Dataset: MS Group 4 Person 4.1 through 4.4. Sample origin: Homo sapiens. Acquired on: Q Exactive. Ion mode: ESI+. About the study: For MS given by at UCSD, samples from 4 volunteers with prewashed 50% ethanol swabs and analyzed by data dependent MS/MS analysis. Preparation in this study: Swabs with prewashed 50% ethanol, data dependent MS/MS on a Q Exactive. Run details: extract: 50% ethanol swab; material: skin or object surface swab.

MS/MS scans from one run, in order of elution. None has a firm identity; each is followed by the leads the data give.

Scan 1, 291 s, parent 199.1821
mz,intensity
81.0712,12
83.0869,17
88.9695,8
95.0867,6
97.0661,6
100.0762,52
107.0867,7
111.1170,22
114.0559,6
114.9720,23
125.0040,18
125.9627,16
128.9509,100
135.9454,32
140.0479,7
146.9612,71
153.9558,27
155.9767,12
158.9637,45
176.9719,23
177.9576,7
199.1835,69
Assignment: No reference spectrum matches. No confident formula. Small ions: 111.1170 C8H15+, 100.0762 C5H10NO+.

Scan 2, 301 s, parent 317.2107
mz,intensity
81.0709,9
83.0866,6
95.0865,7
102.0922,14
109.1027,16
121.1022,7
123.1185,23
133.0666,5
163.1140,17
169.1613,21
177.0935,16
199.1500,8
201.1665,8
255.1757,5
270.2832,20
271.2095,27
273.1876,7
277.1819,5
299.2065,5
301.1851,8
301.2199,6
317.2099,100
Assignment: Ion formula probably C20H29O3+.

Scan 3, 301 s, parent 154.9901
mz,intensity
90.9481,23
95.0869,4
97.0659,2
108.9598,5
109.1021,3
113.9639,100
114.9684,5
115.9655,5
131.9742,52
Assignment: Probably not a sample metabolite as such: iron adduct ion, FeC4H7N2O+. Estimated probability 0.92.

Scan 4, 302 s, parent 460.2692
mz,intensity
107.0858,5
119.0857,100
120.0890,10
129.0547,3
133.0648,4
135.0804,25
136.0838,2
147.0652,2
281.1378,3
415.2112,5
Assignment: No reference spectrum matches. No confident formula. Small ions: 135.0804 C9H11O+, 119.0857 C9H11+.

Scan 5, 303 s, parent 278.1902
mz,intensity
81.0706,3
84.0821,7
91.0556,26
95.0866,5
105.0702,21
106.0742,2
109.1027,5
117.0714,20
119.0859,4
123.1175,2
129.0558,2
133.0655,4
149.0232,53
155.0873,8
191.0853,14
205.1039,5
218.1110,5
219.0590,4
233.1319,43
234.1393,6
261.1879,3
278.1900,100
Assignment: The ion is C20H24N+. This scan alone may not settle the call.

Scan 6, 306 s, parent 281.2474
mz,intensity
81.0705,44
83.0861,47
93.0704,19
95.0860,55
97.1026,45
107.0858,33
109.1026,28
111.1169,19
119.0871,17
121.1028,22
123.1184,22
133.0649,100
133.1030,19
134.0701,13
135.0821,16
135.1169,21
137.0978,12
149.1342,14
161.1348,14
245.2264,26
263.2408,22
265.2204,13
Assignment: The ion is C18H33O2+.

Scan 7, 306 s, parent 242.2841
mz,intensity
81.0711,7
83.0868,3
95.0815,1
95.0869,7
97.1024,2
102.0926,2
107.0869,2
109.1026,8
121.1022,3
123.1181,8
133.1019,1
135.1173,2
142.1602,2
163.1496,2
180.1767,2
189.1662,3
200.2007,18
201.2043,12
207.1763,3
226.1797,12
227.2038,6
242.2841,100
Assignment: Ion formula probably C16H36N+. This scan alone may not settle the call.

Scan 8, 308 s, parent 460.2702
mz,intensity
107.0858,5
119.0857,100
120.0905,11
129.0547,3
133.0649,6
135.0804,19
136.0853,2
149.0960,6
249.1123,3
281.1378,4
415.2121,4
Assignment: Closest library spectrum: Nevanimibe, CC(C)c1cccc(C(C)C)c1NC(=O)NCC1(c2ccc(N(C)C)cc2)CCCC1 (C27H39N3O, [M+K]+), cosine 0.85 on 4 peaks; too weak to name it. Tentative formulas, best first: C26H38NO6+, score 0.25. Small ions: 119.0857 C9H11+.
